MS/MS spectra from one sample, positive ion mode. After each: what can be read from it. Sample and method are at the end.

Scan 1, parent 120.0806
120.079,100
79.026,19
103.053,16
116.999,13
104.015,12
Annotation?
Mass differences fit NH3 to 103.053. Ion formula probably C8H10N+. tR 42 s.

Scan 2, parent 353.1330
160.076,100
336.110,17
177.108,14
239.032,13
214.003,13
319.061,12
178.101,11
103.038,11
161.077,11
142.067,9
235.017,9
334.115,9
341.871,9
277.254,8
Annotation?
Ion C16H21N2O7+, likely [M+H]+ of C16H20N2O7; structure open. This scan alone may not settle the call. (p = 0.73). tR 42 s.

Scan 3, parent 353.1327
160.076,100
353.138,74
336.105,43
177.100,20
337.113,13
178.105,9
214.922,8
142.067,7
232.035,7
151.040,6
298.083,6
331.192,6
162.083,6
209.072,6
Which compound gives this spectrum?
Mass differences fit NH3 to 336.105, C6H8O6 to 177.100. No confident formula. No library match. tR 46 s.

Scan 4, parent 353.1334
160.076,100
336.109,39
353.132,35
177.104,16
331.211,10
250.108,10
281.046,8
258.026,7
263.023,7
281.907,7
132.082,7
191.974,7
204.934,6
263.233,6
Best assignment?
Fragment formulas: 336.109 C16H18NO7+, 250.108 C13H16NO4+, 160.076 C10H10NO+. Ion C16H21N2O7+, likely [M+H]+ of C16H20N2O7; structure open. Class: Organooxygen compounds. (p = 0.80). tR 47 s.

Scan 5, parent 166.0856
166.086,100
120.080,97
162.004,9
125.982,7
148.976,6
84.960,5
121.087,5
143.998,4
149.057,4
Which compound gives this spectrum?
Mass differences fit CH2O2 to 120.080. Likely Phenylalanine, NC(Cc1ccccc1)C(=O)O (C9H11NO2, [M+H]+). Class: Carboxylic acids and derivatives. This scan alone may not settle the call. (p = 0.85). tR 48 s.
Candidates for C9H11NO2 [M+H]+, with the chance of each: Phenylalanine, NC(Cc1ccccc1)C(=O)O (85%) | none of these (15%)

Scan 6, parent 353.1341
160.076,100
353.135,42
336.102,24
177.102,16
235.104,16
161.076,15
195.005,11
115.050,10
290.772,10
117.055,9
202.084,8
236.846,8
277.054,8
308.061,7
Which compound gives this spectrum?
Mass differences fit C6H8O6 to 177.102. Fragments: 177.102 C10H13N2O+, 160.076 C10H10NO+, 115.050 C4H7N2O2+. Ion C16H21N2O7+, likely [M+H]+ of C16H20N2O7; structure open. (p = 0.79). tR 48 s.

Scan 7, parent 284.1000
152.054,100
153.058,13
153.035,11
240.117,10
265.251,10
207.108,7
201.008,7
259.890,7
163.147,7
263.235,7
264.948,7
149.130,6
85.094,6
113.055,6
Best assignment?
Ion C10H14N5O5+, likely [M+H]+ of C10H13N5O5; structure open. This scan alone may not settle the call. (p = 0.85). tR 44 s.

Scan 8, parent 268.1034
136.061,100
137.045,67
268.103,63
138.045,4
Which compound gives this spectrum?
Mass differences fit C5H8O4 to 136.061. Likely Adenosine, Nc1ncnc2c1ncn2C1OC(CO)C(O)C1O (C10H13N5O4, [M+H]+). Class: Purine nucleosides. (p = 0.82). tR 51 s.
Candidates for C10H13N5O4 [M+H]+, with the chance of each: Adenosine, Nc1ncnc2c1ncn2C1OC(CO)C(O)C1O (82%) | none of these (18%)

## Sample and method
Source: Mus musculus
Mass spectrometer: maXis
Project: CalTech murine model autism study
Tags: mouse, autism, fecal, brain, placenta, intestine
